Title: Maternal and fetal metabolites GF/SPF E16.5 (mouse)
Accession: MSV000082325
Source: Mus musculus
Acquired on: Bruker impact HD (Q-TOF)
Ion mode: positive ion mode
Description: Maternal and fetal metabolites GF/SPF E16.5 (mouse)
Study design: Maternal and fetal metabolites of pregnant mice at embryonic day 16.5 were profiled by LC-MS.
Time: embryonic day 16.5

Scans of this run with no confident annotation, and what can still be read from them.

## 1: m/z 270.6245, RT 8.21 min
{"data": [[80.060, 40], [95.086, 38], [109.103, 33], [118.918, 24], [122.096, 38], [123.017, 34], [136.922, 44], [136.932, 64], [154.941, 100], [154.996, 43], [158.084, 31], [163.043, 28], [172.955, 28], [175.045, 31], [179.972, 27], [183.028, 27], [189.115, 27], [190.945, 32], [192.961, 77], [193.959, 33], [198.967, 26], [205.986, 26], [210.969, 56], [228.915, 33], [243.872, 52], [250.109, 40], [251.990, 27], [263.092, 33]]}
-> Likely inorganic or metal-containing ion. A better scan would help confirm this.

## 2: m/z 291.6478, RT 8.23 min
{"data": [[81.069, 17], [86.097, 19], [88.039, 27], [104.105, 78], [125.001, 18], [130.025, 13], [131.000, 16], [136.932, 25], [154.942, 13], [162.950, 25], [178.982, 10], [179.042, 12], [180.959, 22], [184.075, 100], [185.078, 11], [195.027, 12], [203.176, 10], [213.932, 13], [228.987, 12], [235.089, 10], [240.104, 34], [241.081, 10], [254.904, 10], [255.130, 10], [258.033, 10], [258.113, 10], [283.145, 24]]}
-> No formula scored well. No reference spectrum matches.

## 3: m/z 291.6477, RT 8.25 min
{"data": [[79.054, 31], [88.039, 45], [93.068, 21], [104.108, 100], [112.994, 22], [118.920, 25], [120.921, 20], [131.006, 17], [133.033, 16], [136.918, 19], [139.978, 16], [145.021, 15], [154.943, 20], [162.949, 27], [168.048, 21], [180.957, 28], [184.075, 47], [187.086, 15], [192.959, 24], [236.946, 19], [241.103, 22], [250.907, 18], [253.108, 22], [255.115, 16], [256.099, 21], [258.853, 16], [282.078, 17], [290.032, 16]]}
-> No formula scored well. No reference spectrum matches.

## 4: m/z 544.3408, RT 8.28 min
{"data": [[104.107, 24, "C5H14NO+"], [105.116, 3], [141.062, 4], [166.064, 5, "C5H13NO3P+"], [184.076, 70, "C12H10NO+"], [217.185, 3], [258.114, 6, "C15H16NO3+"], [291.854, 3], [296.237, 5, "C21H30N+"], [313.278, 8, "C22H35N+•"], [361.295, 4], [399.273, 8], [410.246, 3, "C22H37NO4P+"], [483.249, 3], [498.512, 4], [501.524, 3], [507.459, 3], [526.330, 5, "C28H49NO6P+ loss of H2O"], [528.272, 4], [542.338, 4], [544.341, 100]]}
-> Probably LPC 20:4, C28H50NO7P, as [M+H]+.

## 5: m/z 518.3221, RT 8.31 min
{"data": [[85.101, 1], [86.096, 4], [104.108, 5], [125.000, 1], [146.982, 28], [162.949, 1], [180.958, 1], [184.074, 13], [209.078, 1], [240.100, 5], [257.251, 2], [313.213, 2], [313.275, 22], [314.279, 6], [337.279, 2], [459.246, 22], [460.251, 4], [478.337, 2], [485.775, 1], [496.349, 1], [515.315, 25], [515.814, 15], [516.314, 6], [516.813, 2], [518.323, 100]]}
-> Ion formula C24H50NNaO7P+; adduct and structure open. A better scan would help confirm this.

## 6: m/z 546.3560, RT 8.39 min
{"data": [[184.074, 100, "C5H15NO4P+"], [185.071, 4], [544.341, 8], [546.357, 55, "precursor"]]}
-> Likely formula C28H52NO7P ([M+H]+, ion C28H53NO7P+). Likely class: Glycerophospholipids. A better scan would help confirm this.

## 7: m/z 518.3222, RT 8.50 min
{"data": [[86.095, 6], [104.107, 25, "C5H14NO+"], [125.001, 3], [146.982, 4, "C2H5NaO4P+"], [184.073, 28, "C9H12O4+•"], [313.274, 8, "C19H37O3+"], [339.287, 3, "C19H40NaO3+"], [459.249, 46, "C21H41NaO7P+ loss of C3H9N"], [460.252, 7], [478.331, 3, "C24H49NO6P+ loss of HNaO"], [496.340, 2], [515.315, 14], [515.816, 14], [516.313, 6], [518.323, 100, "precursor"]]}
-> Probably LPC 16:0, C24H50NO7P, as [M+Na]+. A better scan would help confirm this.

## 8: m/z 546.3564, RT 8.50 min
{"data": [[86.097, 4, "C5H12N+"], [104.107, 25, "C5H14NO+"], [125.000, 8, "C2H6O4P+"], [184.073, 93, "C5H15NO4P+"], [258.110, 4], [363.286, 7], [528.341, 5], [546.355, 100, "precursor"]]}
-> Probably LPC 20:3, C28H52NO7P, as [M+H]+.

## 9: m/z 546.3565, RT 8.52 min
{"data": [[104.107, 15, "C5H14NO+"], [125.000, 7, "C2H6O4P+"], [146.983, 7], [184.073, 65, "C5H15NO4P+"], [185.078, 3], [258.110, 3], [339.290, 4, "C21H39O3+"], [485.262, 3], [528.345, 5, "C28H51NO6P+ loss of H2O"], [544.337, 21], [546.357, 100, "precursor"]]}
-> Probably LPC 20:3, C28H52NO7P, as [M+H]+.

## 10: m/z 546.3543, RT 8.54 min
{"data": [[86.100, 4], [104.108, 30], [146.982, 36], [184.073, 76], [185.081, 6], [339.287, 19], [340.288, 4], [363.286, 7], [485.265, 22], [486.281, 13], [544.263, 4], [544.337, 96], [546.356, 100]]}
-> Ion formula C28H53NO7P+; adduct and structure open. A better scan would help confirm this.

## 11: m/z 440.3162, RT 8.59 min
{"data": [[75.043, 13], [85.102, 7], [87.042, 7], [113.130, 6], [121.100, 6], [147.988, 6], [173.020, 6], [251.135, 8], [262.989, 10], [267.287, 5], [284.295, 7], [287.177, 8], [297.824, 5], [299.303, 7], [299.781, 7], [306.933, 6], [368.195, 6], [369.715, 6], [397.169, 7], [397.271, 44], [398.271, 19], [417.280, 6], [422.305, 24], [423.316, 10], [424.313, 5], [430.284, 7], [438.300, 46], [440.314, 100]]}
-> Neutral losses: H2O to 422.305. No formula scored well. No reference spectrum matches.

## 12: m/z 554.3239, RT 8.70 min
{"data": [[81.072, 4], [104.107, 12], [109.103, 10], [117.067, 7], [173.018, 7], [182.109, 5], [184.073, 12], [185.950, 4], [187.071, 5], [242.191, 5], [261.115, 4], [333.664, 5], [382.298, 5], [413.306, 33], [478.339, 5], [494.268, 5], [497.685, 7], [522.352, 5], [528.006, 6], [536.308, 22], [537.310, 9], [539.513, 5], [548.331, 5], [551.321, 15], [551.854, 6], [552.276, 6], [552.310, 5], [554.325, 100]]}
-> Ion formula C29H49NO7P+; adduct and structure open. A better scan would help confirm this.

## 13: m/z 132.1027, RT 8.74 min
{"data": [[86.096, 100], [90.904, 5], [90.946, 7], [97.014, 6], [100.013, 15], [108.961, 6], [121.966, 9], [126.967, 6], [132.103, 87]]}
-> Neutral losses: CH2O2 to 86.096. No formula scored well. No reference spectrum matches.

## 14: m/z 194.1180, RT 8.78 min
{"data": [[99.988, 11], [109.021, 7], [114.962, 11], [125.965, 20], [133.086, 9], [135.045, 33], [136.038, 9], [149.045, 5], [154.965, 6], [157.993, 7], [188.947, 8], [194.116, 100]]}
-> Neutral losses: C3H9N to 135.045. No formula scored well. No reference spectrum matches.

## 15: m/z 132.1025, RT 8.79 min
{"data": [[86.097, 71, "C5H12N+ loss of CH2O2"], [88.013, 5], [92.020, 4], [97.009, 6], [111.022, 10], [112.022, 6], [113.966, 4], [122.967, 5], [132.102, 100, "precursor"]]}
-> Likely formula C6H13NO2 ([M+H]+, ion C6H14NO2+). Likely class: Carboxylic acids and derivatives. A better scan would help confirm this.
Possible structures for C6H13NO2 [M+H]+ (probability): Isoleucine, CCC(C)C(N)C(=O)O 0.08 | Leucine, CC(C)CC(N)C(=O)O 0.05 | something else 0.87

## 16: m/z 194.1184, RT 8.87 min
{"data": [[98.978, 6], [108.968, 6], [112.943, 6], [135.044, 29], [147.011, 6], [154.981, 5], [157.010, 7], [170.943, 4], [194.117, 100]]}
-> Best ion formula, uncertain: C11H16NO2+. A better scan would help confirm this.

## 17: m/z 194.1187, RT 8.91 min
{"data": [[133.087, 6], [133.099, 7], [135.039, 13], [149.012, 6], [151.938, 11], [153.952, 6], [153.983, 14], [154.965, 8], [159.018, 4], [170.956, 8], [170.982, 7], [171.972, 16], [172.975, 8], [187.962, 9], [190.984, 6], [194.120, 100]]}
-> Best ion formula, uncertain: C11H16NO2+. A better scan would help confirm this.

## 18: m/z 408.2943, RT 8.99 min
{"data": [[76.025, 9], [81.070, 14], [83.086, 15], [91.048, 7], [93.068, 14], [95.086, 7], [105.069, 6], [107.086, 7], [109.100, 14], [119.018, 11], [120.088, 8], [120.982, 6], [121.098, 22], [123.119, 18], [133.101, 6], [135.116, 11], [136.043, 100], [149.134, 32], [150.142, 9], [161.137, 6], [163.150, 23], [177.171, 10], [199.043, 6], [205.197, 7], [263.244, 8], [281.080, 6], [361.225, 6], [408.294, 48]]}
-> No formula scored well. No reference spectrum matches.

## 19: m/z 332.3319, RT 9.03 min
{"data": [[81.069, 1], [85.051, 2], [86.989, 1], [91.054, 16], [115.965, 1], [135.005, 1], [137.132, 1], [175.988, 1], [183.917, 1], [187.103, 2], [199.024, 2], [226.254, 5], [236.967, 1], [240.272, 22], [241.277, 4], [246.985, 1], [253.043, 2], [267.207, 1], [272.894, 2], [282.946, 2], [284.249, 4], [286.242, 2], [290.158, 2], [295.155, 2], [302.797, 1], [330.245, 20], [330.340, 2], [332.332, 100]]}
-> Best ion formula, uncertain: C23H42N+.
